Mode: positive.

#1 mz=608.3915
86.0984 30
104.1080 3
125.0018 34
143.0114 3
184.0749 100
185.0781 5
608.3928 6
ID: A weak lead: PC 22:1;O, C30H58NO9P, [M+H]+. Estimated probability 0.65. Retention time: 187 s.
Peak formulas, by exact mass: m/z 86.0984 C5H12N+; m/z 608.3928 C30H59NO9P+ (precursor)

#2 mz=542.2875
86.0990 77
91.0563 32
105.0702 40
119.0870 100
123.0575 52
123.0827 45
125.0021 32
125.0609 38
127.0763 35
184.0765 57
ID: Fragments with one fitting formula: 119.0870 C9H11+. No formula scored well. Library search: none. Retention time: 167 s.

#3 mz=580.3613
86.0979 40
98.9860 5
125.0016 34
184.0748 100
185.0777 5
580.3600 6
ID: C28H55NO9P+; most likely C28H54NO9P as [M+H]+. No structure assigned. Class: Glycerophospholipids. Estimated probability 0.94. Retention time: 183 s.
Peak formulas, by exact mass: m/z 86.0979 C5H12N+; m/z 98.9860 H4O4P+; m/z 580.3600 C28H55NO9P+ (precursor)

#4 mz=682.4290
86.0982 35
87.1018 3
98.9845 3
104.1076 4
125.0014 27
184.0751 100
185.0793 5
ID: Fragments with one fitting formula: 86.0982 C5H12N+. Tentative formulas, best first: C38H61NNaO8+ (87% of fragment height). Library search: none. Retention time: 190 s.

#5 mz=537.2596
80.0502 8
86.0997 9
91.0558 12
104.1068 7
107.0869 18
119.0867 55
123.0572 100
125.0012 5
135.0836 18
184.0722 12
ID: Fragments with one fitting formula: 119.0867 C9H11+, 107.0869 C8H11+, 104.1068 C5H14NO+, 80.0502 C5H6N+. No formula scored well. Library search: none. Retention time: 170 s.

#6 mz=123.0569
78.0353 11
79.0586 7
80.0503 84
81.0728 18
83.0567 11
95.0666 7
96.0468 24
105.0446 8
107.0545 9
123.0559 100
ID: Precursor loses HCN to 96.0468, HNCO to 80.0503, CH3NO to 78.0353. Fragments with one fitting formula: 80.0503 C5H6N+. No formula scored well. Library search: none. Retention time: 161 s.

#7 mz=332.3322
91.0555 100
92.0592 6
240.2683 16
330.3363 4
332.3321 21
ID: Ion formula C23H42N+; adduct and structure open. A better scan would help confirm this. Estimated probability 0.97. Retention time: 185 s.
Peak formulas, by exact mass: m/z 91.0555 C7H7+; m/z 240.2683 C16H34N+; m/z 332.3321 C23H42N+ (precursor)

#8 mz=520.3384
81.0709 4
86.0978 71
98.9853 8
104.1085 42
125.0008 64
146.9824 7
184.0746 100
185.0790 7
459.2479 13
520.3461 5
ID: C26H51NO7P+; most likely C26H50NO7P as [M+H]+. No structure assigned. Class: Glycerophospholipids. A better scan would help confirm this. Estimated probability 0.78. Retention time: 178 s.
Peak formulas, by exact mass: m/z 81.0709 C6H9+; m/z 86.0978 C5H12N+; m/z 98.9853 H4O4P+; m/z 104.1085 C5H14NO+; m/z 184.0746 C5H15NO4P+; m/z 520.3461 C26H51NO7P+ (precursor)

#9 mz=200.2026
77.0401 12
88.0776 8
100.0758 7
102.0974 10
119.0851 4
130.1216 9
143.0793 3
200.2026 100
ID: Ion formula probably C12H26NO+. A better scan would help confirm this. Retention time: 178 s.

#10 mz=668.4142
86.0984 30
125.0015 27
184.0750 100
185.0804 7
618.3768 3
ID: Fragments with one fitting formula: 86.0984 C5H12N+. Tentative formulas, best first: C32H63NO11P+ (92% of fragment height). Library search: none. Retention time: 185 s.

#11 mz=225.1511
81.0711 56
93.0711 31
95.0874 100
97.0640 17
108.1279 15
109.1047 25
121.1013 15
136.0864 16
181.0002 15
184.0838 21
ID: Ion formula probably C13H21O3+. A better scan would help confirm this. Estimated probability 0.81. Retention time: 158 s.
Peak formulas, by exact mass: m/z 81.0711 C6H9+; m/z 93.0711 C7H9+; m/z 95.0874 C7H11+; m/z 97.0640 C6H9O+; m/z 121.1013 C9H13+

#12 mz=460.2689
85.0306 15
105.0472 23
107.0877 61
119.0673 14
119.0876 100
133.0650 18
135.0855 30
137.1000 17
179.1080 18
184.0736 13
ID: Ion formula probably C26H38NO6+. Retention time: 171 s.

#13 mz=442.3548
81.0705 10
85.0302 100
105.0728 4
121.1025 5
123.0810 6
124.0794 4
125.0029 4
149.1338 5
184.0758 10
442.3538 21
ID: Ion formula probably C25H48NO5+. A better scan would help confirm this. Estimated probability 0.83. Retention time: 174 s.
Peak formulas, by exact mass: m/z 81.0705 C6H9+; m/z 85.0302 C4H5O2+; m/z 121.1025 C9H13+; m/z 123.0810 C8H11O+; m/z 149.1338 C11H17+; m/z 442.3538 C25H48NO5+ (precursor)

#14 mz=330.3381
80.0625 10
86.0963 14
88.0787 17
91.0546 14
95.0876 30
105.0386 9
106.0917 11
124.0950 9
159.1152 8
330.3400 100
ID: Ion formula probably C20H44NO2+. A better scan would help confirm this. Retention time: 177 s.

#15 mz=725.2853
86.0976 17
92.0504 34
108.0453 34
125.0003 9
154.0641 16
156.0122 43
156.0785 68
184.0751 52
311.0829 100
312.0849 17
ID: Fragments with one fitting formula: 92.0504 C6H6N+, 86.0976 C5H12N+. No formula scored well. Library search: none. Retention time: 170 s.

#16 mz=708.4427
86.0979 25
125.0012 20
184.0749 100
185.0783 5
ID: Ion formula probably C35H67NO11P+. Retention time: 190 s.
Peak formulas, by exact mass: m/z 86.0979 C5H12N+

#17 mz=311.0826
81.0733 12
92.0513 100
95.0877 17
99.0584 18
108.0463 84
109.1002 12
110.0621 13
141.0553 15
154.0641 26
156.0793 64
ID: [M+H]+ of C12H14N4O4S, probably Sulfadimethoxine, COc1cc(NS(=O)(=O)c2ccc(N)cc2)nc(OC)n1. Class: Benzene and substituted derivatives. Estimated probability 0.81. Retention time: 189 s.
Candidates for C12H14N4O4S [M+H]+, with the chance of each: 0.81 Sulfadimethoxine, COc1cc(NS(=O)(=O)c2ccc(N)cc2)nc(OC)n1; 0.09 sulphamoprine, COc1cc(OC)nc(NS(=O)(=O)c2ccc(N)cc2)n1; 0.10 not listed
Peak formulas, by exact mass: m/z 92.0513 C6H6N+; m/z 109.1002 C8H13+; m/z 110.0621 C6H8NO+; m/z 141.0553 C7H9O3+

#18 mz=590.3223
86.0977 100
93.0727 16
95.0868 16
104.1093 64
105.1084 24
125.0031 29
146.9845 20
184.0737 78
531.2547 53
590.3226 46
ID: Probably LPC 22:6, C30H50NO7P, as [M+Na]+. Estimated probability 0.75. Retention time: 176 s.
Peak formulas, by exact mass: m/z 86.0977 C5H12N+; m/z 95.0868 C7H11+; m/z 146.9845 C4H4O4P+; m/z 531.2547 C27H41NaO7P+; m/z 590.3226 C30H50NNaO7P+ (precursor)

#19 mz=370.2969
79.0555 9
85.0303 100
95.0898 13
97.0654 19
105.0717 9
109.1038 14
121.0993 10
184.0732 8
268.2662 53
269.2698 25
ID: Ion formula probably C21H40NO4+. Estimated probability 0.59. Retention time: 164 s.
Peak formulas, by exact mass: m/z 79.0555 C6H7+; m/z 85.0303 C4H5O2+; m/z 97.0654 C6H9O+; m/z 105.0717 C8H9+; m/z 268.2662 C17H34NO+

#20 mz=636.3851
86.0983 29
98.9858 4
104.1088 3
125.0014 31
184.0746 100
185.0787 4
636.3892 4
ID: Ion formula probably C31H59NO10P+. Retention time: 184 s.
Peak formulas, by exact mass: m/z 86.0983 C5H12N+; m/z 98.9858 H4O4P+; m/z 184.0746 C5H15NO4P+; m/z 636.3892 C31H59NO10P+ (precursor)

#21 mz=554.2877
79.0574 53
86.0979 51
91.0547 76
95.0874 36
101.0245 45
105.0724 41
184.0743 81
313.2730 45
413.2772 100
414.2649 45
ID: Fragments with one fitting formula: 95.0874 C7H11+, 86.0979 C5H12N+. No formula scored well. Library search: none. Retention time: 178 s.

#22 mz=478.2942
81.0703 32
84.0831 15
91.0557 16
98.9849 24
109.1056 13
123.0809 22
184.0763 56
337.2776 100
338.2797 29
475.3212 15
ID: Ion formula probably C23H45NO7P+. Class: Glycerophospholipids. Estimated probability 0.75. Retention time: 175 s.
Peak formulas, by exact mass: m/z 81.0703 C6H9+; m/z 91.0557 C7H7+; m/z 98.9849 H4O4P+; m/z 123.0809 C8H11O+; m/z 184.0763 C12H10NO+; m/z 337.2776 C21H37O3+

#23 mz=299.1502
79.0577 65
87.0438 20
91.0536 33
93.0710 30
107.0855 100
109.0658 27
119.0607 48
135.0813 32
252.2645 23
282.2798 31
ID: Ion formula probably C15H23O6+. Another ion of the same compound would help confirm this. Some main peaks are unassigned, so the spectrum may be mixed. Retention time: 169 s.

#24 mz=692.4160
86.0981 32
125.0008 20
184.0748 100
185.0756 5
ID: C34H63NO11P+; most likely C34H62NO11P as [M+H]+. No structure assigned. Estimated probability 0.89. Retention time: 188 s.
Peak formulas, by exact mass: m/z 86.0981 C5H12N+

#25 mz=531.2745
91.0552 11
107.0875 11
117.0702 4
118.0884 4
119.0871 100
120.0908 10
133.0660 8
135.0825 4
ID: Fragments with one fitting formula: 107.0875 C8H11+, 91.0552 C7H7+. No formula scored well. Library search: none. Retention time: 169 s.

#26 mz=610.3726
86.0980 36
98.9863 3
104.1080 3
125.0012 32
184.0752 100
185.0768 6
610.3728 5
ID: A weak lead: PC 21:1;O2, C29H56NO10P, [M+H]+. Estimated probability 0.96. Retention time: 183 s.
Peak formulas, by exact mass: m/z 86.0980 C5H12N+; m/z 610.3728 C29H57NO10P+ (precursor)

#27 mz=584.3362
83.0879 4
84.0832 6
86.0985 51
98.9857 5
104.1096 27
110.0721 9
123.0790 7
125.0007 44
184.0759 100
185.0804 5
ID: Probably PC 22:5, C30H50NO8P, as [M+H]+. Estimated probability 0.80. Retention time: 166 s.
Peak formulas, by exact mass: m/z 86.0985 C5H12N+; m/z 98.9857 H4O4P+

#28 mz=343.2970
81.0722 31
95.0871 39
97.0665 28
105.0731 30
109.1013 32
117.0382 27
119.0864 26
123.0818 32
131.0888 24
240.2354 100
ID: Ion formula probably C19H39N2O3+. A better scan would help confirm this. Retention time: 157 s.

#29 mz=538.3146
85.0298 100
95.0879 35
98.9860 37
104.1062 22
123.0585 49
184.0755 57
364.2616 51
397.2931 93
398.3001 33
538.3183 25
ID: Ion formula probably C25H49NO9P+. Estimated probability 0.75. Retention time: 186 s.
Peak formulas, by exact mass: m/z 85.0298 C4H5O2+; m/z 98.9860 H4O4P+; m/z 104.1062 C5H14NO+; m/z 364.2616 C18H39NO4P+; m/z 397.2931 C23H41O5+; m/z 538.3183 C25H49NO9P+ (precursor)

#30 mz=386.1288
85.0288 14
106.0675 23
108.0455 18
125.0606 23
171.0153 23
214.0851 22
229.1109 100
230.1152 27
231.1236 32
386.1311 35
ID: Ion formula probably C18H20N5O3S+. Estimated probability 0.61. Retention time: 162 s.
Peak formulas, by exact mass: m/z 85.0288 C4H5O2+; m/z 106.0675 C4H12NS+; m/z 108.0455 C6H6NO+; m/z 125.0606 C7H9O2+; m/z 386.1311 C18H20N5O3S+ (precursor)

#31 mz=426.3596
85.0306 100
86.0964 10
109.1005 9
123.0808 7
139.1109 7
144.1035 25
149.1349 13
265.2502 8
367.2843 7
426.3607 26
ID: Ion formula C25H48NO4+; adduct and structure open. Some main peaks are unassigned, so the spectrum may be mixed. Retention time: 189 s.

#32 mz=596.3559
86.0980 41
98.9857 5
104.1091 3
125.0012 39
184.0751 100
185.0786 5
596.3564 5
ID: Probably PC 20:1;O2, C28H54NO10P, as [M+H]+. Estimated probability 0.78. Retention time: 182 s.
Peak formulas, by exact mass: m/z 86.0980 C5H12N+; m/z 98.9857 H4O4P+; m/z 596.3564 C28H55NO10P+ (precursor)

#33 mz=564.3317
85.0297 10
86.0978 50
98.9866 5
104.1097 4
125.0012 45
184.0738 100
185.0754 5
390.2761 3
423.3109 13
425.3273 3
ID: Ion formula probably C27H51NO9P+. Estimated probability 0.76. Retention time: 190 s.
Peak formulas, by exact mass: m/z 85.0297 C4H5O2+; m/z 86.0978 C5H12N+; m/z 184.0738 C5H15NO4P+; m/z 423.3109 C25H43O5+

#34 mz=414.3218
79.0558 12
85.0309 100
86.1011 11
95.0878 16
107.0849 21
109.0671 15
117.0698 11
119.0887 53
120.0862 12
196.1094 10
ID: Ion formula C23H44NO5+; adduct and structure open. A better scan would help confirm this. Some main peaks are unassigned, so the spectrum may be mixed. Retention time: 164 s.

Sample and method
Species: Mus musculus
Acquired on: maXis
Study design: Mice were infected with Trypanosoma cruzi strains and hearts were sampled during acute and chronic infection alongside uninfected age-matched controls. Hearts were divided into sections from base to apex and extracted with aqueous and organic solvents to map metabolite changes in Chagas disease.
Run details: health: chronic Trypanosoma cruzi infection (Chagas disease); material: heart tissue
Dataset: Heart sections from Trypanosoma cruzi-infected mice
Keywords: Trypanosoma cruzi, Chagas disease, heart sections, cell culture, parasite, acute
